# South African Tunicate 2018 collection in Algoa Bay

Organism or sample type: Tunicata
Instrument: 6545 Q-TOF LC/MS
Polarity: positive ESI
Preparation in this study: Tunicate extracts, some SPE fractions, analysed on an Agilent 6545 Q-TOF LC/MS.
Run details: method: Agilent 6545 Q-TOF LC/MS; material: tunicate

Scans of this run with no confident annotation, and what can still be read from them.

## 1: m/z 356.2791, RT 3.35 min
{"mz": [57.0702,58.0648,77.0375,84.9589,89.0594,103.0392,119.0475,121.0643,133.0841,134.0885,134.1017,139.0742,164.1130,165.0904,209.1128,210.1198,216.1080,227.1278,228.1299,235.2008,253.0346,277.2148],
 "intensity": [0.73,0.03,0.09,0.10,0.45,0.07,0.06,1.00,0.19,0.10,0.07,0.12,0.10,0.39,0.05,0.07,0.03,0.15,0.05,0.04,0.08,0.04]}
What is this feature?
Tentatively CC(C)(C)CC(C)(C)c1ccc(OCCOCCOCCO)cc1 (C20H34O4, [M+NH4]+). (p = 0.68).
Ranked candidates for C20H34O4 [M+NH4]+: CC(C)(C)CC(C)(C)c1ccc(OCCOCCOCCO)cc1 (0.68); other (0.32)
Peaks: 277.2148: C18H29O2+ (loss of C2H9NO2); 227.1278: C12H19O4+; 165.0904: C10H13O2+; 121.0643: C8H9O+; 103.0392: C4H7O3+; 57.0702: C4H9+

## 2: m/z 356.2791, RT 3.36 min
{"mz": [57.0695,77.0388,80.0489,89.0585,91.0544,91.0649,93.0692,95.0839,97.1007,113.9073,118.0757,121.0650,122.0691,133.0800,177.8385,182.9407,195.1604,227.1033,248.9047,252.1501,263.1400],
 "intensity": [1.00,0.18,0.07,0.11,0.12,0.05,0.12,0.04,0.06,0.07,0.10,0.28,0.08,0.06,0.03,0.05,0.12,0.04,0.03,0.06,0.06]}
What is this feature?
Tentative composition C20H38NO4+. This scan alone may not settle the call. (p = 0.76).
Peaks: 121.0650: C8H9O+; 97.1007: C7H13+; 93.0692: C7H9+; 91.0544: C7H7+; 80.0489: C5H6N+; 77.0388: C6H5+; 57.0695: C4H9+

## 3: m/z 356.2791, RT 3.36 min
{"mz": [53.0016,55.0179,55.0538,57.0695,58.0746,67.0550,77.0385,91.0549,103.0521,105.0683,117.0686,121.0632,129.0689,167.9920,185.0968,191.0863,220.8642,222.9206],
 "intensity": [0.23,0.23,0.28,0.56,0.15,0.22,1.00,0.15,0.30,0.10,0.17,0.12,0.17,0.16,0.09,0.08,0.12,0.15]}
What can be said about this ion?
Tentative composition C20H38NO4+. (p = 0.78).
Peaks: 185.0968: C13H13O+; 129.0689: C10H9+; 91.0549: C7H7+; 77.0385: C6H5+; 67.0550: C5H7+; 57.0695: C4H9+; 55.0538: C4H7+; 55.0179: C3H3O+; 53.0016: C3HO+

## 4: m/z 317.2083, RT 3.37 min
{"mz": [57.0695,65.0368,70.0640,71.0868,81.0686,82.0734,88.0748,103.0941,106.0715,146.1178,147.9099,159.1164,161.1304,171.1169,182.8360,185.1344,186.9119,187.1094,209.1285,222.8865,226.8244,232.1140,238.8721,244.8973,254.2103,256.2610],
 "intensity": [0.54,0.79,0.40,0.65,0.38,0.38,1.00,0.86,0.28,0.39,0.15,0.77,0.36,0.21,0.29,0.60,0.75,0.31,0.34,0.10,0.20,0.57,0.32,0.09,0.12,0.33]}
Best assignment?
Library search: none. No formula scored well. Fragments with one fitting formula: 146.1178 C7H16NO2+, 88.0748 C4H10NO+, 57.0695 C4H9+.

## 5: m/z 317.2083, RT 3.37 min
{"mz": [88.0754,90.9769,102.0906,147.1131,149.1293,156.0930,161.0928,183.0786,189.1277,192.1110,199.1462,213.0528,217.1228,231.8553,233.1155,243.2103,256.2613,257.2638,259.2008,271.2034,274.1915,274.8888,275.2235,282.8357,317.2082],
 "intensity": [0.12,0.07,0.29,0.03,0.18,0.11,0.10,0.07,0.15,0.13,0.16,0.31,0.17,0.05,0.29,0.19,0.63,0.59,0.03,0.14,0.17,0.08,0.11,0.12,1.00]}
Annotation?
Tentative composition C18H30NaO3+. Another ion of the same compound would help confirm this.

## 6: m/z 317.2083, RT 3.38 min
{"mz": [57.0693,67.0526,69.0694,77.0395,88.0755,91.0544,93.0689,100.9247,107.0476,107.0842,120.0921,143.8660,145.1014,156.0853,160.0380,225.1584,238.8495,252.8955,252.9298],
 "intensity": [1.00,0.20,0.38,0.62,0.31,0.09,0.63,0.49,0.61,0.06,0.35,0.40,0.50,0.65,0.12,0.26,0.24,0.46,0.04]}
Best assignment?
Tentative composition C18H30NaO3+. Another ion of the same compound would help confirm this. (p = 0.81).
Peaks: 145.1014: C11H13+; 107.0476: C5H8NaO+; 93.0689: C7H9+; 91.0544: C7H7+; 77.0395: C6H5+; 69.0694: C5H9+; 57.0693: C4H9+

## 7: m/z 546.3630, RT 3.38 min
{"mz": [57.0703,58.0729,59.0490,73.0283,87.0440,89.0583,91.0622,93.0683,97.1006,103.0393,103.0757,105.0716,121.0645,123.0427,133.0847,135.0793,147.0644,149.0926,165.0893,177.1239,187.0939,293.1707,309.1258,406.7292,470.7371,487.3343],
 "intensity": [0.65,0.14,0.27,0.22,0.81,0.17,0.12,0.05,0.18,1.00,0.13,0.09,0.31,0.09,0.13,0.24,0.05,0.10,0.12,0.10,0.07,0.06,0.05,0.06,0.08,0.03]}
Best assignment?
Likely formula C28H48O9 ([M+NH4]+, ion C28H52NO9+). Likely class: Benzene and substituted derivatives. (p = 0.85).
Ranked candidates for C28H48O9 [M+NH4]+: CC(C)(C)CC(C)(C)c1ccc(OCCOCCOCCOCCOCCOCCOCC(=O)O)cc1 (in silico) (0.17); other (0.83)
Peaks: 147.0644: C6H11O4+; 121.0645: C8H9O+; 103.0757: C5H11O2+; 103.0393: C4H7O3+; 97.1006: C7H13+; 87.0440: C4H7O2+; 73.0283: C3H5O2+; 59.0490: C3H7O+; 57.0703: C4H9+

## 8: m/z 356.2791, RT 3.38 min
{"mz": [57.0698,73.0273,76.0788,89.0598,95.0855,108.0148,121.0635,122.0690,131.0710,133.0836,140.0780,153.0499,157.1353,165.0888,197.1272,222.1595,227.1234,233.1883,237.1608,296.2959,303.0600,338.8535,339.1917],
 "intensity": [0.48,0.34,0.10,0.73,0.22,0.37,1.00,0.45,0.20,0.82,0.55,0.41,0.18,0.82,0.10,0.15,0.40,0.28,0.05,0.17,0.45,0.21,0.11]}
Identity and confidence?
Composition C20H38NO4+; not identified further. Much of the strong signal is not assigned to this ion.
